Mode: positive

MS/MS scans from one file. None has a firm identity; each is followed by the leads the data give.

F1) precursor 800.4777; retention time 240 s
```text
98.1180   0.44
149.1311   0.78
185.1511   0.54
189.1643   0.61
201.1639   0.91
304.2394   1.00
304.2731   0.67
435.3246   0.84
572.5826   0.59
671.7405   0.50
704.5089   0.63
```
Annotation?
Ion formula probably C41H70NO14+.

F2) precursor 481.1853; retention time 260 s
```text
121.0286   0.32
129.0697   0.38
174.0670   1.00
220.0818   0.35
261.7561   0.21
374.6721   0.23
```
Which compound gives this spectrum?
Ion formula probably C27H29O8+. A better scan would help confirm this.
Fragment ions: 174.0670 C11H10O2+• | 129.0697 C10H9+ | 121.0286 C7H5O2+

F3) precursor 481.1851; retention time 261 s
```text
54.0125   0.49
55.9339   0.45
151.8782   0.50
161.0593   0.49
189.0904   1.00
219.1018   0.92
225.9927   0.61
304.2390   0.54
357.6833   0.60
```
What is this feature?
Ion formula probably C27H29O8+. A better scan would help confirm this. Much of the strong signal is not assigned to this ion.

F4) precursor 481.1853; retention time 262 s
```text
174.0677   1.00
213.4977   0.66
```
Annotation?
Ion formula probably C27H29O8+. A better scan would help confirm this.
Fragment ions: 174.0677 C11H10O2+•

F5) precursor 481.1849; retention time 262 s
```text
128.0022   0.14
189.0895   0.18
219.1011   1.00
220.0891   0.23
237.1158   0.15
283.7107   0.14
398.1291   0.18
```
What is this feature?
Ion formula probably C27H29O8+.

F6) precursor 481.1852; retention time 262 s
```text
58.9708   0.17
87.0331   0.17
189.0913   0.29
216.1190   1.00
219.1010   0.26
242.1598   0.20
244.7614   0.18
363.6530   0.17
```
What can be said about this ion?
Ion formula probably C27H29O8+. A better scan would help confirm this. Much of the strong signal is not assigned to this ion.

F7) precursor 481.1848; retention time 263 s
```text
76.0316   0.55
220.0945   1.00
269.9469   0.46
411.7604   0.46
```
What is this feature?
Ion formula probably C27H29O8+. A better scan would help confirm this.
Fragment ions: 76.0316 C6H4+•

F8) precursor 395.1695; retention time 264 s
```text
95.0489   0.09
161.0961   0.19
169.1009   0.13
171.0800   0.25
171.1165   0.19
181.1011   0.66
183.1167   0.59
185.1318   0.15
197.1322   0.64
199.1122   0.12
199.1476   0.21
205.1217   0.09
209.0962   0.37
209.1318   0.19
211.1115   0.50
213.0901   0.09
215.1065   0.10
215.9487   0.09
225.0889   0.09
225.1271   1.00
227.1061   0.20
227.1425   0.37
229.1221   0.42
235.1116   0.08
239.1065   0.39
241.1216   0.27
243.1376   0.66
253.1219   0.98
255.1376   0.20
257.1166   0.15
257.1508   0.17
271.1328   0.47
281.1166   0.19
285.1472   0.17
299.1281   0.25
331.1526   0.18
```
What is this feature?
[M+H]+ of C20H26O8; a weak lead is C=C1CC2OC(=O)C(C)C2C(CC(=O)O)(C(=O)OC)C1CCC(C)=CC(=O)O or something close to it.
Structure candidates for C20H26O8 [M+H]+, most likely first: 22% C=C1CC2OC(=O)C(C)C2C(CC(=O)O)(C(=O)OC)C1CCC(C)=CC(=O)O | 4% Penicichrysogene A, C=C1CC2OC(=O)C(C)C2C(CC(=O)O)(C(=O)O)C1CCC(C)=CC(=O)OC | 74% something else
Fragment ions: 299.1281 C18H19O4+ (loss of C2H8O4) | 281.1166 C18H17O3+ | 271.1328 C17H19O3+ | 257.1166 C16H17O3+ | 255.1376 C17H19O2+ | 253.1219 C17H17O2+ | 243.1376 C16H19O2+ | 241.1216 C16H17O2+ | 235.1116 C17H15O+ | 229.1221 C15H17O2+ | 227.1425 C16H19O+ | 227.1061 C15H15O2+ | 225.1271 C16H17O+ | 215.1065 C14H15O2+ | 213.0901 C14H13O2+ | 211.1115 C15H15O+ | 209.1318 C16H17+ | 209.0962 C15H13O+ | 205.1217 C13H17O2+ | 199.1476 C15H19+ | 199.1122 C14H15O+ | 197.1322 C15H17+ | 185.1318 C14H17+ | 183.1167 C14H15+ | 181.1011 C14H13+ | 171.1165 C13H15+ | 171.0800 C12H11O+ | 169.1009 C13H13+ | 161.0961 C11H13O+ | 95.0489 C6H7O+

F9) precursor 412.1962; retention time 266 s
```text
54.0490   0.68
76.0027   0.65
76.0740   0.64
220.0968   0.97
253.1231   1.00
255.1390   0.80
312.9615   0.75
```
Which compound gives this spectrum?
Ion formula C20H30NO8+; adduct and structure open. This ion alone may not settle the call.

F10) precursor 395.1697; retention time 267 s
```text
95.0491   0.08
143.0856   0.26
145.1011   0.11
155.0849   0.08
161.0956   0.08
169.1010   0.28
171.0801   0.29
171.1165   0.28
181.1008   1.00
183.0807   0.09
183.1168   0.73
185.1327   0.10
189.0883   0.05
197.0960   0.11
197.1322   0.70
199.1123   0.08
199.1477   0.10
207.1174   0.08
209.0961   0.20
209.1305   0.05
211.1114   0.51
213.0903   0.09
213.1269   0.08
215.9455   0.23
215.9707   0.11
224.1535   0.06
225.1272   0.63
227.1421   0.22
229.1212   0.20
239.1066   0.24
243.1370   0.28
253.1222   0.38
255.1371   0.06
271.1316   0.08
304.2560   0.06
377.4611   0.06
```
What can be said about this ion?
[M+H]+ of C20H26O8; a weak lead is C=C1CC2OC(=O)C(C)C2C(CC(=O)O)(C(=O)OC)C1CCC(C)=CC(=O)O or something close to it.
Structure candidates for C20H26O8 [M+H]+, most likely first: 22% C=C1CC2OC(=O)C(C)C2C(CC(=O)O)(C(=O)OC)C1CCC(C)=CC(=O)O | 4% Penicichrysogene A, C=C1CC2OC(=O)C(C)C2C(CC(=O)O)(C(=O)O)C1CCC(C)=CC(=O)OC | 74% something else
Fragment ions: 255.1371 C17H19O2+ | 253.1222 C17H17O2+ | 243.1370 C16H19O2+ | 229.1212 C15H17O2+ | 227.1421 C16H19O+ | 225.1272 C16H17O+ | 213.1269 C15H17O+ | 213.0903 C14H13O2+ | 211.1114 C15H15O+ | 209.0961 C15H13O+ | 207.1174 C16H15+ | 199.1477 C15H19+ | 199.1123 C14H15O+ | 197.1322 C15H17+ | 197.0960 C14H13O+ | 185.1327 C14H17+ | 183.1168 C14H15+ | 183.0807 C13H11O+ | 181.1008 C14H13+ | 171.1165 C13H15+ | 171.0801 C12H11O+ | 169.1010 C13H13+ | 161.0956 C11H13O+ | 155.0849 C12H11+ | 145.1011 C11H13+ | 143.0856 C11H11+ | 95.0491 C6H7O+

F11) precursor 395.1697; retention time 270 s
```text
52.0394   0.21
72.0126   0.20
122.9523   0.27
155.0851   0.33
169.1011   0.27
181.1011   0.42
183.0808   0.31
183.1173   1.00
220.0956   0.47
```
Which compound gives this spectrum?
C20H27O8+; most likely C20H26O8 as [M+H]+. No structure assigned. A better scan would help confirm this.
Fragment ions: 183.1173 C14H15+ | 183.0808 C13H11O+ | 181.1011 C14H13+ | 169.1011 C13H13+ | 155.0851 C12H11+

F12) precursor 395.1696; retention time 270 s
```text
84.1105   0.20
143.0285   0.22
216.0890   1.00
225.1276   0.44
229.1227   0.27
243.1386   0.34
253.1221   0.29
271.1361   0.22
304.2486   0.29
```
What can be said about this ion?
Ion formula C20H27O8+; adduct and structure open. A better scan would help confirm this. Much of the strong signal is not assigned to this ion.

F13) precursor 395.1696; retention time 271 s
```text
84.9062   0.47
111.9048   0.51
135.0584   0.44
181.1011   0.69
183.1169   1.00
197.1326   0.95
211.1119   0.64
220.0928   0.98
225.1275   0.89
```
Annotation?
C20H27O8+; most likely C20H26O8 as [M+H]+. No structure assigned. A better scan would help confirm this.
Structure candidates for C20H26O8 [M+H]+, most likely first: 19% C=C1CC2OC(=O)C(C)C2C(CC(=O)O)(C(=O)OC)C1CCC(C)=CC(=O)O | 4% Penicichrysogene A, C=C1CC2OC(=O)C(C)C2C(CC(=O)O)(C(=O)O)C1CCC(C)=CC(=O)OC | 77% something else
Fragment ions: 225.1275 C16H17O+ | 211.1119 C15H15O+ | 197.1326 C15H17+ | 183.1169 C14H15+ | 181.1011 C14H13+

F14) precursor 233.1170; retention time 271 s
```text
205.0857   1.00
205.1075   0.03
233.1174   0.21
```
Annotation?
Ion formula probably C14H17O3+.
Fragment ions: 233.1174 precursor | 205.0857 C12H13O3+ (loss of C2H4)

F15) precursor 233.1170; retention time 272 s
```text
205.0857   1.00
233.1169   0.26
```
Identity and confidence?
C14H17O3+; most likely C14H16O3 as [M+H]+. No structure assigned.
Structure candidates for C14H16O3 [M+H]+, most likely first: 8% 5-ethoxy-4-ethyl-7-methyl-2H-chromen-2-one, CCOc1cc(C)cc2oc(=O)cc(CC)c12 | 4% CCCc1cc(=O)oc2cc(OCC)ccc12 | 3% 5-ethoxy-3,4,7-trimethyl-2H-chromen-2-one, CCOc1cc(C)cc2oc(=O)c(C)c(C)c12 | 85% something else
Fragment ions: 233.1169 precursor | 205.0857 C12H13O3+ (loss of C2H4)

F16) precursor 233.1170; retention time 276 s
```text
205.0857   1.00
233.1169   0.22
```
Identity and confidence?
Ion formula probably C14H17O3+.
Structure candidates for C14H16O3 [M+H]+, most likely first: 8% CCCc1cc(=O)oc2cc(OCC)ccc12 | 4% 5-ethoxy-4-ethyl-7-methyl-2H-chromen-2-one, CCOc1cc(C)cc2oc(=O)cc(CC)c12 | 88% something else
Fragment ions: 233.1169 precursor | 205.0857 C12H13O3+ (loss of C2H4)
